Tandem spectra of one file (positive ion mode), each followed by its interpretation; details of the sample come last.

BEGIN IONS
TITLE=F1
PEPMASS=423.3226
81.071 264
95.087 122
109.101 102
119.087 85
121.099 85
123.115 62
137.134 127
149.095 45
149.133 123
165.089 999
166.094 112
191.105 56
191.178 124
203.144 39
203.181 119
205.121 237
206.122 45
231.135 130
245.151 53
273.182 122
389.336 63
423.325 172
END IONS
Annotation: Tentative composition C29H43O2+. Class: Prenol lipids. RT 860 s.
Fragment ions: 423.325: C29H43O2+ precursor; 273.182: C18H25O2+; 245.151: C16H21O2+; 231.135: C15H19O2+; 205.121: C13H17O2+; 203.181: C15H23+; 191.178: C14H23+; 191.105: C12H15O2+; 165.089: C10H13O2+; 149.133: C11H17+; 149.095: C10H13O+; 137.134: C10H17+; 123.115: C9H15+; 119.087: C9H11+; 109.101: C8H13+; 95.087: C7H11+; 81.071: C6H9+
Ranked candidates: 25% Vatiquinone, CC(C)=CCCC(C)=CCCC(C)=CCCC(C)(O)CCC1=C(C)C(=O)C(C)=C(C)C1=O as [M+H-H2O]+; 17% CC(C)=CCCC(C)=CC=CC(C)=CCCC1(C)CCc2c(C)c(O)c(C)c(C)c2O1 as [M+H]+; 58% not listed

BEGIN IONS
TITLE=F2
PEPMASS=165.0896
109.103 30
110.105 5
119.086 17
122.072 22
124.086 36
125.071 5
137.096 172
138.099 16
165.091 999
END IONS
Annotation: Likely formula C10H12O2 ([M+H]+, ion C10H13O2+). RT 833 s.
Fragment ions: 165.091: C10H13O2+ precursor; 137.096: C9H13O+; 119.086: C9H11+; 109.103: C8H13+
Ranked candidates for C10H12O2 [M+H]+: 19% Duroquinone, CC1=C(C)C(=O)C(C)=C(C)C1=O; 81% not listed

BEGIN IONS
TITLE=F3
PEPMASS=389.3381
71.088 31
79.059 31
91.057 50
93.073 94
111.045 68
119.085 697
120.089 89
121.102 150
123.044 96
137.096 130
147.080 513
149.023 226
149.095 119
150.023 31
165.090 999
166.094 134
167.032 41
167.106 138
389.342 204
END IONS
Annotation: Small ions: 121.102 C9H13+. Ranked ion formulas (unconfirmed): C21H45N2O4+ (81% of fragment height); C26H45O2+ (63% of fragment height). RT 864 s.

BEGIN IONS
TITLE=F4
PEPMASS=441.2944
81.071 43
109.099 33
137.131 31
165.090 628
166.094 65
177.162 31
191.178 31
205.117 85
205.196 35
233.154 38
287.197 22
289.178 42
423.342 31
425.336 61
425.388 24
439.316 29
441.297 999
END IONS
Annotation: Likely formula C26H42O4 ([M+Na]+, ion C26H42NaO4+). Another ion of the same compound would help confirm this. RT 829 s.
Fragment ions: 441.297: C26H42NaO4+ precursor; 233.154: C15H21O2+; 205.196: C15H25+; 205.117: C11H18NaO2+; 165.090: C10H13O2+; 81.071: C6H9+

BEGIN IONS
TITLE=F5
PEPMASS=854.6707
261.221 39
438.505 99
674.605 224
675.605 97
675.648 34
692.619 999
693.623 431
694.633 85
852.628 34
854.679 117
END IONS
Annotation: A weak lead: HexCer 43:3;O4, C49H91NO10, [M+H]+. RT 894 s.
Fragment ions: 854.679: C49H92NO10+ precursor; 694.633: C43H84NO5+; 692.619: C43H82NO5+; 674.605: C43H80NO4+; 438.505: C30H64N+

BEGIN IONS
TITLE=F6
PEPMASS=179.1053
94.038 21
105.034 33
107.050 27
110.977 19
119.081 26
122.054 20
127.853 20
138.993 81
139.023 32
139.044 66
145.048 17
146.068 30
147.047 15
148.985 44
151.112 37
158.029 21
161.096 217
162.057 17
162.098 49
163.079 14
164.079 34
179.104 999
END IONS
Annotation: Tentative composition C11H15O2+. Possibly formed in the source. RT 837 s.

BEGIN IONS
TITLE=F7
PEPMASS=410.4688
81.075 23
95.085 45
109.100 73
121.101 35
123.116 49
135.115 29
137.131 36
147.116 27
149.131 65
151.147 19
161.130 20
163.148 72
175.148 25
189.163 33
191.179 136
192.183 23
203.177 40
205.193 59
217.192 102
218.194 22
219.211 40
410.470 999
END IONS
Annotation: Small ions: 163.148 C12H19+. Ranked ion formulas (unconfirmed): C28H60N+ (86% of fragment height). RT 801 s.

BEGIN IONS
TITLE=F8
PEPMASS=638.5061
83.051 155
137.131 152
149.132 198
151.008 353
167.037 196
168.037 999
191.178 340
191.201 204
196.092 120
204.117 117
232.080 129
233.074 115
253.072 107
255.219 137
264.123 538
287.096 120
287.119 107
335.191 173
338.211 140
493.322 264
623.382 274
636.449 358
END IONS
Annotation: Small ions: 83.051 C5H7O+. RT 875 s.

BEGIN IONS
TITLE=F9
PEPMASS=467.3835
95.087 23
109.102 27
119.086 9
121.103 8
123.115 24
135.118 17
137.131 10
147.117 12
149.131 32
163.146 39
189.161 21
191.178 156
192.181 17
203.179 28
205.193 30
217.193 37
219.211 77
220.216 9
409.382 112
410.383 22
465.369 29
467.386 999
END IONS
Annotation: Tentative composition C32H51O2+. A better scan would help confirm this. RT 825 s.
Fragment ions: 467.386: C32H51O2+ precursor; 409.382: C30H49+; 219.211: C16H27+; 217.193: C16H25+; 205.193: C15H25+; 203.179: C15H23+; 191.178: C14H23+; 163.146: C12H19+; 149.131: C11H17+; 147.117: C11H15+; 137.131: C10H17+; 135.118: C10H15+; 123.115: C9H15+; 121.103: C9H13+; 119.086: C9H11+; 109.102: C8H13+; 95.087: C7H11+

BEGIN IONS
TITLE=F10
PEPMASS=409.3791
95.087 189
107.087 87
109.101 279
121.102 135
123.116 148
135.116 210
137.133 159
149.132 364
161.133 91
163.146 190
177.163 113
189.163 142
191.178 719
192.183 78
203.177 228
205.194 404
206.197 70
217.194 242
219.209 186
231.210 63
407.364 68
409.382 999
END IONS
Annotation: Tentative composition C30H49+. A better scan would help confirm this. RT 766 s.
Fragment ions: 409.382: C30H49+ precursor; 231.210: C17H27+; 219.209: C16H27+; 217.194: C16H25+; 205.194: C15H25+; 203.177: C15H23+; 191.178: C14H23+; 189.163: C14H21+; 177.163: C13H21+; 163.146: C12H19+; 161.133: C12H17+; 149.132: C11H17+; 137.133: C10H17+; 135.116: C10H15+; 123.116: C9H15+; 121.102: C9H13+; 109.101: C8H13+; 107.087: C8H11+; 95.087: C7H11+

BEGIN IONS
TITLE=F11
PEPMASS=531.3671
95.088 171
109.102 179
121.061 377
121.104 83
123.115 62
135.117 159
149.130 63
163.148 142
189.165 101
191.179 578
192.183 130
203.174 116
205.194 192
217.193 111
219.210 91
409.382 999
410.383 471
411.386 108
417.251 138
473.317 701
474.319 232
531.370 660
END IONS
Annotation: Small ions: 135.117 C10H15+, 109.102 C8H13+. RT 765 s.

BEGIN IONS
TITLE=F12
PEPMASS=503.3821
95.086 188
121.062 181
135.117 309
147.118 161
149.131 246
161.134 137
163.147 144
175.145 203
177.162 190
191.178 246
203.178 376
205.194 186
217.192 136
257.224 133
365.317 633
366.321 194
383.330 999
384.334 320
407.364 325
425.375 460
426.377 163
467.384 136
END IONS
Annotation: Tentative composition C28H52N2NaO4+. Another ion of the same compound would help confirm this. RT 807 s.
Fragment ions: 147.118: C11H15+; 135.117: C10H15+; 95.086: C7H11+

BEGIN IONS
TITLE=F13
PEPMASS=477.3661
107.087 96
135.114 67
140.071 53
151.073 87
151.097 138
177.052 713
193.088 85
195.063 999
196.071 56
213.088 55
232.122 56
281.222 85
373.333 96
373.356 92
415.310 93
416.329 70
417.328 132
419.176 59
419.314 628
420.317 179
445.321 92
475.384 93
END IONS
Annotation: Tentative composition C28H49N2O4+. Another ion of the same compound would help confirm this. RT 841 s.
Fragment ions: 419.314: C26H43O4+; 373.356: C25H45N2+; 373.333: C22H45O4+; 281.222: C16H29N2O2+; 195.063: C10H11O4+; 177.052: C10H9O3+; 151.097: C6H15O4+; 151.073: C4H11N2O4+; 140.071: C7H10NO2+; 135.114: C5H15N2O2+; 107.087: C8H11+

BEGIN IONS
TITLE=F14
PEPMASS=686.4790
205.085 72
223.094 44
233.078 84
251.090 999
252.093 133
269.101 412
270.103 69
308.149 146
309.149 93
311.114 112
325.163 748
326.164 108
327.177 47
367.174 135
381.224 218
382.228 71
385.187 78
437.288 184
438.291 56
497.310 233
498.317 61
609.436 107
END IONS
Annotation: Ranked ion formulas (unconfirmed): C37H69NO8P+ (100% of fragment height). RT 851 s.

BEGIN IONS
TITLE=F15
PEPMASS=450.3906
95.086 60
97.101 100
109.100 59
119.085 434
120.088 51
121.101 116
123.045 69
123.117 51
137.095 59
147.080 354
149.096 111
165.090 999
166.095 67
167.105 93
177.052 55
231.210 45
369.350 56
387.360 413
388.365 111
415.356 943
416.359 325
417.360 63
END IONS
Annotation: Tentative composition C28H52NO3+. Another ion of the same compound would help confirm this. RT 887 s.
Fragment ions: 415.356: C28H47O2+; 387.360: C27H47O+; 369.350: C27H45+; 231.210: C17H27+; 167.105: C10H15O2+; 165.090: C10H13O2+; 149.096: C10H13O+; 147.080: C10H11O+; 137.095: C9H13O+; 123.117: C9H15+; 123.045: C7H7O2+; 121.101: C9H13+; 119.085: C9H11+; 109.100: C8H13+; 97.101: C7H13+; 95.086: C7H11+

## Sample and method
Organism: Euphorbia milii
Instrument: Maxis II q-TOF
Preparation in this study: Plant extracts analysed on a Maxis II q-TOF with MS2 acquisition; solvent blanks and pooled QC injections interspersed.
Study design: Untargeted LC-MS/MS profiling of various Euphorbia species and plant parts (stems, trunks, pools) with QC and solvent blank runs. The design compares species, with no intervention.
Material: stem
Dataset: Various plant parts
